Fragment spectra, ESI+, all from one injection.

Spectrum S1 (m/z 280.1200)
strong (>30%): 280.1179 [C14H18NO5+ precursor]
medium (5-30%): 262.1043
weak (<5%): 136.0613 190.0854 [C11H12NO2+ loss of C3H6O3] 216.1017 [C13H14NO2+ loss of CH2O2 + H2O] 234.1111 [C13H16NO3+ loss of CH2O2] 244.0947 262.0676 262.1469 263.1039
Assignment: Ion formula probably C14H18NO5+. RT 56 s.

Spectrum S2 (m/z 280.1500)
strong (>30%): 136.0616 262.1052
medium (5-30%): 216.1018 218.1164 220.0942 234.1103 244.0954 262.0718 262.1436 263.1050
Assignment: By mass alone: 136.0616 C5H6N5+. Often a marker: 136.0616 (protonated adenine); isomers are possible. Formula: undetermined. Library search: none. RT 56 s.

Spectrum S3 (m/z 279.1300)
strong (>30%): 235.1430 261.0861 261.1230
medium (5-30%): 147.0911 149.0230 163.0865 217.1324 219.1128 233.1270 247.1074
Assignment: Formula: undetermined. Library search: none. RT 57 s.

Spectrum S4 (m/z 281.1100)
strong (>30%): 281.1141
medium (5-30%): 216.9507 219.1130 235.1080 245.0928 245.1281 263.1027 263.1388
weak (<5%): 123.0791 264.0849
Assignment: Ion formula probably C13H17N2O5+. RT 60 s.

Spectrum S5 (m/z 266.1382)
strong (>30%): 266.1385 [C14H20NO4+ precursor]
medium (5-30%): 248.0916 248.1280 [C14H18NO3+ loss of H2O]
weak (<5%): 178.0851 [C10H12NO2+ loss of C4H8O2] 206.1171 [C12H16NO2+ loss of C2H4O2] 220.0961 [C12H14NO3+ loss of C2H6O] 220.1311 230.0805 230.1177 [C14H16NO2+ loss of 2 H2O] 249.1228
Assignment: Composition C14H20NO4+; not identified further. RT 61 s.

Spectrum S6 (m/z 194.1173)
strong (>30%): 135.0438 [C8H7O2+ loss of C3H9N] 194.1169 [C11H16NO2+ precursor]
medium (5-30%): 148.0753 [C9H10NO+ loss of C2H6O] 176.0700 176.1064 [C11H14NO+ loss of H2O]
weak (<5%): 107.0490 [C7H7O+ loss of C4H9NO] 141.9700 148.1117 [C10H14N+ loss of CH2O2] 166.0859 [C9H12NO2+ loss of C2H4] 170.9727
Assignment: Likely formula C11H15NO2 ([M+H]+, ion C11H16NO2+). RT 63 s.
Structure candidates for C11H15NO2 [M+H]+, most likely first: 13% 2-phenyl-2-(propylamino)acetic acid, CCCNC(C(=O)O)c1ccccc1; 7% 2-phenyl-2-(trimethylazaniumyl)acetate, C[N+](C)(C)C(C(=O)[O-])c1ccccc1; 80% not listed

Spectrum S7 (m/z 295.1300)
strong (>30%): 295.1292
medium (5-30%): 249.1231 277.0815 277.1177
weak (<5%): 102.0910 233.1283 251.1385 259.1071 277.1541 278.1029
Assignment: Neutral losses: NH3 to 278.1029. By mass alone: 102.0910 C5H12NO+. Formula: undetermined. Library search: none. RT 63 s.

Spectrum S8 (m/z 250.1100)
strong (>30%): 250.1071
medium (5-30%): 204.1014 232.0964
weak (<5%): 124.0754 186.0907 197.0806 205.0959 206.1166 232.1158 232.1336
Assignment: Reads as calcium adduct ion (CaC10H18N4O+). RT 64 s.

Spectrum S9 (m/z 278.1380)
strong (>30%): 278.1387 [C15H20NO4+ precursor]
medium (5-30%): 260.1265
weak (<5%): 151.0746 [C9H11O2+] 197.0797 [C10H13O4+ loss of C5H7N] 218.1162 [C13H16NO2+ loss of C2H4O2] 225.0753 232.0950 232.1329 [C14H18NO2+ loss of CH2O2] 243.0865 260.0930
Assignment: Composition C15H20NO4+; not identified further. RT 64 s.

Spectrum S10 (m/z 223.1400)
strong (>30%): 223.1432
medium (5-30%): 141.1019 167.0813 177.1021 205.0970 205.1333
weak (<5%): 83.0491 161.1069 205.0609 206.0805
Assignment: By mass alone: 141.1019 C7H13N2O+, 83.0491 C5H7O+. Formula: undetermined. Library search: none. RT 65 s.

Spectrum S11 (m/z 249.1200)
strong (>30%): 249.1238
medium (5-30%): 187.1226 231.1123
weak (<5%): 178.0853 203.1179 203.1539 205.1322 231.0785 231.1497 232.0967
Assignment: Formula: undetermined. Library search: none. RT 66 s.

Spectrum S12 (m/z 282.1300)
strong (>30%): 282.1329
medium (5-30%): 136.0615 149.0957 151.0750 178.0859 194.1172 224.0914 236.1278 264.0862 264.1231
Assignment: By mass alone: 136.0615 C5H6N5+. Often a marker: 136.0615 (protonated adenine); isomers are possible. Formula: undetermined. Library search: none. RT 68 s.

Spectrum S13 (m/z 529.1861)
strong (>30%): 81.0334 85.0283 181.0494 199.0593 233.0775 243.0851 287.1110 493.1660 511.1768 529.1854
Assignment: By mass alone: 85.0283 C4H5O2+, 81.0334 C5H5O+. Formula: undetermined. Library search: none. RT 68 s.

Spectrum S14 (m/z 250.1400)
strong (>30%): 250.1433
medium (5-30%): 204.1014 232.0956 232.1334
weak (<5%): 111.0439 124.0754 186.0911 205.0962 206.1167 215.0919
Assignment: By mass alone: 124.0754 C7H10NO+, 111.0439 C6H7O2+. Formula: undetermined. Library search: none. RT 68 s.

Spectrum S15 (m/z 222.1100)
strong (>30%): 222.1120 [C12H16NO3+ precursor]
medium (5-30%): 163.0863 176.1062 [C11H14NO+ loss of CH2O2] 204.0647 204.1016 [C12H14NO2+ loss of H2O]
weak (<5%): 91.0539 [C7H7+] 158.0958 [C11H12N+ loss of CH2O2 + H2O] 176.0697 [C10H10NO2+ loss of C2H6O] 178.0855 [C10H12NO2+ loss of C2H4O] 204.1366
Assignment: Likely formula C12H15NO3 ([M+H]+, ion C12H16NO3+). RT 69 s.

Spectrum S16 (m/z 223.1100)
strong (>30%): 141.1019 [C7H13N2O+ loss of C4H2O2] 167.0811 [C8H11N2O2+ loss of C3H4O] 223.1081 [C11H15N2O3+ precursor]
medium (5-30%): 83.0491 [C5H7O+] 124.0755 [C7H10NO+ loss of C4H5NO2] 161.1069 [C10H13N2+ loss of CH2O3] 177.1020 [C10H13N2O+ loss of CH2O2] 205.0614 205.0967 [C11H13N2O2+ loss of H2O] 205.1330
Assignment: Likely formula C11H14N2O3 ([M+H]+, ion C11H15N2O3+). RT 71 s.

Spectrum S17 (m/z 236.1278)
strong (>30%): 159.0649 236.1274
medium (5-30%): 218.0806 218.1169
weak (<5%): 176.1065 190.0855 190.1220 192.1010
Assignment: Ion formula probably C13H18NO3+. RT 73 s.

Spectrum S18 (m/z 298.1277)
strong (>30%): 298.1286 [C14H20NO6+ precursor]
medium (5-30%): 98.0599 [C5H8NO+] 210.1122 [C11H16NO3+ loss of C3H4O3] 234.1113 [C13H16NO3+ loss of CH2O2 + H2O] 238.1064 [C12H16NO4+ loss of C2H4O2] 252.1215 256.1169 [C12H18NO5+ loss of C2H2O] 280.0807 280.1187 281.1130
Assignment: Ion formula probably C14H20NO6+. RT 73 s.

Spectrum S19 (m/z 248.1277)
strong (>30%): 248.1277 [C14H18NO3+ precursor]
medium (5-30%): 213.0755
weak (<5%): 149.0595 [C9H9O2+ loss of C5H9NO] 167.0699 [C9H11O3+ loss of C5H7N] 185.0816 195.0645 202.0839 202.1230 [C13H16NO+ loss of CH2O2] 230.1175 [C14H16NO2+ loss of H2O] 231.0874
Assignment: Composition C14H18NO3+; not identified further. RT 75 s.

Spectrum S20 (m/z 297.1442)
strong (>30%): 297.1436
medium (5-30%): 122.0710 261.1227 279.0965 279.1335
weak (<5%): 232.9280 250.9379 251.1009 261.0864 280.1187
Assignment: Ion formula probably C14H21N2O5+. This ion alone may not settle the call. RT 76 s.

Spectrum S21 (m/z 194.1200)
strong (>30%): 194.1170 [C11H16NO2+ precursor]
medium (5-30%): 135.0438 [C8H7O2+ loss of C3H9N] 141.9702 148.0755 [C9H10NO+ loss of C2H6O] 166.0858 [C9H12NO2+ loss of C2H4] 176.0699 176.1064 [C11H14NO+ loss of H2O]
weak (<5%): 91.0542 [C7H7+] 148.1117 [C10H14N+ loss of CH2O2] 170.9728
Assignment: Likely formula C11H15NO2 ([M+H]+, ion C11H16NO2+). RT 77 s.

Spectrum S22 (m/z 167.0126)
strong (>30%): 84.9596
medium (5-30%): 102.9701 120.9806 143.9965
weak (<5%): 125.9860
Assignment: Likely inorganic or metal-containing ion. RT 78 s.

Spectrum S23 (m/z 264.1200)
strong (>30%): 144.0652 [C6H10NO3+] 264.1229 [C14H18NO4+ precursor]
medium (5-30%): 190.0704 246.1112 [C14H16NO3+ loss of H2O]
weak (<5%): 183.0648 [C9H11O4+ loss of C5H7N] 202.1220 [C13H16NO+ loss of CH2O3] 204.1012 [C12H14NO2+ loss of C2H4O2] 211.0606 218.1171 [C13H16NO2+ loss of CH2O2] 229.0716
Assignment: Likely formula C14H17NO4 ([M+H]+, ion C14H18NO4+). RT 80 s.
Structure candidates for C14H17NO4 [M+H]+, most likely first: 32% 2-morpholin-4-yl-4-oxo-4-phenylbutanoic acid, O=C(CC(C(=O)O)N1CCOCC1)c1ccccc1; 68% not listed

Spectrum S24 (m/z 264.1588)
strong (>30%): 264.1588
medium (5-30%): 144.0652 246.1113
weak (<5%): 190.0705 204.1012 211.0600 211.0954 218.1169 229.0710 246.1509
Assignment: Ion formula probably C15H22NO3+. This scan alone may not settle the call. RT 83 s.

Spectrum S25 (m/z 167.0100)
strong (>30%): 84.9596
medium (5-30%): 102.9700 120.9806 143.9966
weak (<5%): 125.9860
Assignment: Reads as calcium adduct ion (CaC3H8N2O2Na+). RT 83 s.

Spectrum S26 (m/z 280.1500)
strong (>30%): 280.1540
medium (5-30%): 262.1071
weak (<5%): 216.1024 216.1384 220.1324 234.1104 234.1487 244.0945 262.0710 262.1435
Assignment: Formula: undetermined. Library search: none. RT 84 s.

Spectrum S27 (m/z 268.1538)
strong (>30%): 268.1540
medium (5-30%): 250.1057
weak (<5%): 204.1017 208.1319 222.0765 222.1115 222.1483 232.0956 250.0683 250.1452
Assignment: Composition C14H22NO4+; not identified further. RT 85 s.

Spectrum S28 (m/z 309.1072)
strong (>30%): 291.0968 [C14H15N2O5+ loss of H2O] 291.1334 309.1071 [C14H17N2O6+ precursor]
medium (5-30%): 255.0763 [C14H11N2O3+ loss of 3 H2O] 263.1040 273.0861 [C14H13N2O4+ loss of 2 H2O] 273.1217
weak (<5%): 247.1076 [C13H15N2O3+ loss of CH2O3] 263.1370 292.0821
Assignment: Likely formula C14H16N2O6 ([M+H]+, ion C14H17N2O6+). RT 86 s.

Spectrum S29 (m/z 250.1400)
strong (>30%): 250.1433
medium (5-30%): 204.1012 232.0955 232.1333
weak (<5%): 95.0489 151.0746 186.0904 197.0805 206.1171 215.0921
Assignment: By mass alone: 95.0489 C6H7O+. Formula: undetermined. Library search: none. RT 93 s.

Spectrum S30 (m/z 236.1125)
strong (>30%): 159.0649 [C7H11O4+ loss of C2H7NO2]
medium (5-30%): 124.0754 190.0850 190.1219 218.0804 218.1170
Assignment: Likely triacetin, CC(=O)OCC(COC(C)=O)OC(C)=O (C9H14O6, [M+NH4]+). RT 93 s.
Structure candidates for C9H14O6 [M+NH4]+, most likely first: 79% triacetin, CC(=O)OCC(COC(C)=O)OC(C)=O; 4% 1,1-diacetyloxypropan-2-yl acetate, CC(=O)OC(C)C(OC(C)=O)OC(C)=O; 17% not listed
